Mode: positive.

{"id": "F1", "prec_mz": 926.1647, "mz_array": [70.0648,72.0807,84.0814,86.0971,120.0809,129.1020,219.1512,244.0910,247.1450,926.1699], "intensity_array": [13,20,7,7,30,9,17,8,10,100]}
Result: By mass alone: 120.0809 C8H10N+, 86.0971 C5H12N+, 84.0814 C5H10N+, 72.0807 C4H10N+, 70.0648 C4H8N+. Commonly read as 120.0809 (phenylalanine immonium), 86.0971 (leucine or isoleucine immonium), 84.0814 (lysine or pipecolate immonium), though other structures fit. Formula: undetermined. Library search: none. Observed at 664 s.

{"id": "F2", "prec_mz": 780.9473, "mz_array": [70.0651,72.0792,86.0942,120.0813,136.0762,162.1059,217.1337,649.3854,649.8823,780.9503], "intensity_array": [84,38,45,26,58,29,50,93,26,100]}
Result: By mass alone: 136.0762 C8H10NO+, 120.0813 C8H10N+, 70.0651 C4H8N+. Commonly read as 136.0762 (tyrosine immonium), 120.0813 (phenylalanine immonium), 70.0651 (proline immonium), though other structures fit. Formula: undetermined. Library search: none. Observed at 678 s.

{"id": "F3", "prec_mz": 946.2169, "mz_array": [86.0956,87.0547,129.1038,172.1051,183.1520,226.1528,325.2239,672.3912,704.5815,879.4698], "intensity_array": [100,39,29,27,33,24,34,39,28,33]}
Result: By mass alone: 87.0547 C3H7N2O+, 86.0956 C5H12N+. Commonly read as 86.0956 (leucine or isoleucine immonium), though other structures fit. Formula: undetermined. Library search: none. Observed at 686 s.

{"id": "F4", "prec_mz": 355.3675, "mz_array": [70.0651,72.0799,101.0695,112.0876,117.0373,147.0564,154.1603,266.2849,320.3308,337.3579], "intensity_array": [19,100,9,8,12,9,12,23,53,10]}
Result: Tentative composition C22H47N2O+. (p = 0.58). Observed at 696 s.
Fragment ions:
- 70.0651 = C4H8N+
- 72.0799 = C4H10N+
- 266.2849 = C18H36N+ (C4H11NO lost)
- 320.3308 = C22H42N+ (H2O + NH3 lost)
- 337.3579 = C22H45N2+ (H2O lost)

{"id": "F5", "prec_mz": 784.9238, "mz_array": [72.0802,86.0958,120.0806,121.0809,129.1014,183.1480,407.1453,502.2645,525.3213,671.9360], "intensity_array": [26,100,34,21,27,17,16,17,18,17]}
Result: By mass alone: 120.0806 C8H10N+, 86.0958 C5H12N+, 72.0802 C4H10N+. Commonly read as 120.0806 (phenylalanine immonium), 86.0958 (leucine or isoleucine immonium), though other structures fit. Formula: undetermined. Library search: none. Observed at 700 s.

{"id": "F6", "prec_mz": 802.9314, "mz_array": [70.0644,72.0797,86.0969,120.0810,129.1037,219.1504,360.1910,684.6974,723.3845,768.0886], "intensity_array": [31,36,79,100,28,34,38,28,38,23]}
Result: By mass alone: 120.0810 C8H10N+, 86.0969 C5H12N+, 70.0644 C4H8N+. Commonly read as 120.0810 (phenylalanine immonium), 86.0969 (leucine or isoleucine immonium), 70.0644 (proline immonium), though other structures fit. Formula: undetermined. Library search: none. Observed at 708 s.

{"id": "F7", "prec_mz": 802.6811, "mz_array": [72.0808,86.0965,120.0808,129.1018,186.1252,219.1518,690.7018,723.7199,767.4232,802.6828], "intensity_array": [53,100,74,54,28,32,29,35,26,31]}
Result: By mass alone: 120.0808 C8H10N+, 86.0965 C5H12N+, 72.0808 C4H10N+. Commonly read as 120.0808 (phenylalanine immonium), 86.0965 (leucine or isoleucine immonium), though other structures fit. Formula: undetermined. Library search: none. Observed at 709 s.

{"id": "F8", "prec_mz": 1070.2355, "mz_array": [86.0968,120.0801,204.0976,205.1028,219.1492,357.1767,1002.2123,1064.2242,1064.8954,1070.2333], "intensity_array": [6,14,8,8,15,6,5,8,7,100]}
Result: By mass alone: 120.0801 C8H10N+, 86.0968 C5H12N+. Commonly read as 120.0801 (phenylalanine immonium), 86.0968 (leucine or isoleucine immonium), though other structures fit. Formula: undetermined. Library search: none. Observed at 709 s.

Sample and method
Sample origin: Pseudomonas aeruginosa
Mass spectrometer: timsTOF Pro
Material: bacterial cell pellet
Strain: isolate F1764
Extract: methanol
Medium: LB medium
Time: grown to OD600 about 2
Method: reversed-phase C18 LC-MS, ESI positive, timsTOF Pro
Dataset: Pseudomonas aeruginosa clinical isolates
